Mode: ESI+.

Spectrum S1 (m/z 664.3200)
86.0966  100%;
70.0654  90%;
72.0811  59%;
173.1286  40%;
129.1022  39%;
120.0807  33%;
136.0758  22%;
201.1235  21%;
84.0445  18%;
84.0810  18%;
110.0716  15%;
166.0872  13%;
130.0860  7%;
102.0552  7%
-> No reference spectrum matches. No formula scored well. Small ions: 166.0872 C9H12NO2+, 120.0807 C8H10N+, 102.0552 C4H8NO2+, 86.0966 C5H12N+, 84.0810 C5H10N+, 84.0445 C4H6NO+, 72.0811 C4H10N+, 70.0654 C4H8N+. Retention time: 2.5 min.

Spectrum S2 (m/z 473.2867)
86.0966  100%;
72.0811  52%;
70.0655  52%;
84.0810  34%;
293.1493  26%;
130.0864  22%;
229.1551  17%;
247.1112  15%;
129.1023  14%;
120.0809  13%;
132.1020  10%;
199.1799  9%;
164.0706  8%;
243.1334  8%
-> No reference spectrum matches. No formula scored well. Small ions: 120.0809 C8H10N+, 86.0966 C5H12N+, 84.0810 C5H10N+, 72.0811 C4H10N+, 70.0655 C4H8N+. Retention time: 2.6 min.

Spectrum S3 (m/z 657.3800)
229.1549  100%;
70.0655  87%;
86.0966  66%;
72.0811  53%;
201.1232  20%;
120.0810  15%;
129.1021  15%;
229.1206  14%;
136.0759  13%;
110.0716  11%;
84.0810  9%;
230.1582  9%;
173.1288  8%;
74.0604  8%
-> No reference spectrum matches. No formula scored well. Small ions: 120.0810 C8H10N+, 86.0966 C5H12N+, 84.0810 C5H10N+, 74.0604 C3H8NO+, 72.0811 C4H10N+, 70.0655 C4H8N+. Retention time: 2.6 min.

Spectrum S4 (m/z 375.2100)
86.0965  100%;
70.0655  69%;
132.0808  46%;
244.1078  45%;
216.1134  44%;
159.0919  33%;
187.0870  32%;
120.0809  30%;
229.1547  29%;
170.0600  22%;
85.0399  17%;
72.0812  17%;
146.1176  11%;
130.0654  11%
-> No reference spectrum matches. Ranked ion formulas (unconfirmed): C21H31N2O2S+ (score 0.15, explains 84%). Small ions: 159.0919 C10H11N2+, 132.0808 C9H10N+, 130.0654 C9H8N+, 120.0809 C8H10N+, 86.0965 C5H12N+, 85.0399 C3H5N2O+, 72.0812 C4H10N+, 70.0655 C4H8N+. Retention time: 2.7 min.

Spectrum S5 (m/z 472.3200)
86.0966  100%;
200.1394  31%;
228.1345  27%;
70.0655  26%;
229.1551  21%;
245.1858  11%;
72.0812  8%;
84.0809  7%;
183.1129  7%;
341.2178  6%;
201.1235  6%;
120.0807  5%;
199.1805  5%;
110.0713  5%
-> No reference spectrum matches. No formula scored well. Small ions: 120.0807 C8H10N+, 86.0966 C5H12N+, 84.0809 C5H10N+, 72.0812 C4H10N+, 70.0655 C4H8N+. Retention time: 2.7 min.

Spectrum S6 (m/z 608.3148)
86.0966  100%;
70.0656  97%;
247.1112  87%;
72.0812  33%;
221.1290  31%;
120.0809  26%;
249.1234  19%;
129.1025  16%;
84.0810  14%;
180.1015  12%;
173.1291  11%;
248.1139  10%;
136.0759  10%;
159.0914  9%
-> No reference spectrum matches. No formula scored well. Small ions: 159.0914 C10H11N2+, 129.1025 C6H13N2O+, 120.0809 C8H10N+, 86.0966 C5H12N+, 84.0810 C5H10N+, 72.0812 C4H10N+, 70.0656 C4H8N+. Retention time: 2.9 min.

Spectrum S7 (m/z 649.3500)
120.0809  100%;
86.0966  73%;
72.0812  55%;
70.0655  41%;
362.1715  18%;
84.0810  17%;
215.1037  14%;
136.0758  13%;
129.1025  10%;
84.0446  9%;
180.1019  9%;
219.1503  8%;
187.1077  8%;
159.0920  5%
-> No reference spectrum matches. No formula scored well. Small ions: 129.1025 C6H13N2O+, 120.0809 C8H10N+, 86.0966 C5H12N+, 84.0810 C5H10N+, 84.0446 C4H6NO+, 72.0812 C4H10N+, 70.0655 C4H8N+. Retention time: 2.9 min.

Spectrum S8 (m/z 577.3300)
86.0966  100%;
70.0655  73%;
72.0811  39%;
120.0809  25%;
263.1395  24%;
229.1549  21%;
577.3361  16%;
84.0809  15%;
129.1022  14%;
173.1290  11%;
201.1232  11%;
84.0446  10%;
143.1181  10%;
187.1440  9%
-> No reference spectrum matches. Ranked ion formulas (unconfirmed): C31H49N2O6S+ (score 0.14, explains 97%). Small ions: 120.0809 C8H10N+, 86.0966 C5H12N+, 84.0809 C5H10N+, 84.0446 C4H6NO+, 72.0811 C4H10N+, 70.0655 C4H8N+. Retention time: 2.9 min.

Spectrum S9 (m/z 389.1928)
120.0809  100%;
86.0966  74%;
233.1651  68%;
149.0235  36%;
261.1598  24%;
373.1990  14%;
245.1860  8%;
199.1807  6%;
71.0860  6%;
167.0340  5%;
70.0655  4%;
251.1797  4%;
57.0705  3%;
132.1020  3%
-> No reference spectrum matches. Ranked ion formulas (unconfirmed): C17H29N2O8+ (score 0.15, explains 88%); C18H33N2O3S2+ (score 0.10, explains 87%). Small ions: 120.0809 C8H10N+, 86.0966 C5H12N+, 71.0860 C5H11+. Retention time: 2.9 min.

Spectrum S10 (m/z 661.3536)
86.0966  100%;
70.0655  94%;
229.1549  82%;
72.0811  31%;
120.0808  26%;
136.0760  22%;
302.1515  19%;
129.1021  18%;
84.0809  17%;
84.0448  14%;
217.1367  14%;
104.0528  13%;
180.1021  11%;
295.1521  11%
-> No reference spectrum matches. No formula scored well. Small ions: 136.0760 C8H10NO+, 120.0808 C8H10N+, 86.0966 C5H12N+, 84.0809 C5H10N+, 84.0448 C4H6NO+, 72.0811 C4H10N+, 70.0655 C4H8N+. Retention time: 3.0 min.

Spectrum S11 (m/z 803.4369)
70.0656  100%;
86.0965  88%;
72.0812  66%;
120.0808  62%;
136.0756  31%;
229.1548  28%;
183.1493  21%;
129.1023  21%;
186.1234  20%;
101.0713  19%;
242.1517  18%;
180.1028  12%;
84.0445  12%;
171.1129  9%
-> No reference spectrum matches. No formula scored well. Small ions: 120.0808 C8H10N+, 101.0713 C4H9N2O+, 86.0965 C5H12N+, 84.0445 C4H6NO+, 72.0812 C4H10N+, 70.0656 C4H8N+. Retention time: 3.0 min.

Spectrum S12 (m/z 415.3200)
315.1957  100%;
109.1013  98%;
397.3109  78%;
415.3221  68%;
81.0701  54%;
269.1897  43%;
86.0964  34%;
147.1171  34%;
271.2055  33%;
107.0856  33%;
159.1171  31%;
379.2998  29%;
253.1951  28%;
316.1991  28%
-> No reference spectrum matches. No formula scored well. Mass differences fit H2O to 397.3109, 2 H2O to 379.2998. Small ions: 159.1171 C12H15+, 147.1171 C11H15+, 109.1013 C8H13+, 107.0856 C8H11+, 86.0964 C5H12N+, 81.0701 C6H9+. Retention time: 3.1 min.

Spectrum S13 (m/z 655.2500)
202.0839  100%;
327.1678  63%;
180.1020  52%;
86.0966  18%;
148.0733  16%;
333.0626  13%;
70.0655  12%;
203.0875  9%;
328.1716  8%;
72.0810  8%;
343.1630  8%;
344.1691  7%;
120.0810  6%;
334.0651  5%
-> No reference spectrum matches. No formula scored well. Small ions: 120.0810 C8H10N+, 86.0966 C5H12N+, 72.0810 C4H10N+, 70.0655 C4H8N+. Retention time: 3.1 min.

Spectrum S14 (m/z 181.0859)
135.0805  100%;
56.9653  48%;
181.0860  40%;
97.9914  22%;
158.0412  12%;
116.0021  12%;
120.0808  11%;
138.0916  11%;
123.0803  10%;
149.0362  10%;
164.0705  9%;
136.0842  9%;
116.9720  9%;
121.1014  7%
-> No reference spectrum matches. No formula scored well. Mass differences fit CH2O2 to 135.0805. Small ions: 121.1014 C9H13+, 120.0808 C8H10N+. Retention time: 3.2 min.

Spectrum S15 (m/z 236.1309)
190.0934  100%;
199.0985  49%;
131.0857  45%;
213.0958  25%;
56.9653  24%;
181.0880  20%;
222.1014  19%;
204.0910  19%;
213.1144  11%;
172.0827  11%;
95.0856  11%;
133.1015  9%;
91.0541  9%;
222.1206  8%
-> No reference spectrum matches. No formula scored well. Retention time: 3.4 min.

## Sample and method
Organism or sample type: Rattus norvegicus
Instrument: Q Exactive
Study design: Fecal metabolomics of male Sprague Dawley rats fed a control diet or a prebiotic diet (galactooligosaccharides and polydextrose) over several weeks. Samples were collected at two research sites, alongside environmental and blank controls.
Material: feces
Dataset: ONR RatStudy
Keywords: Sleep Deprivation
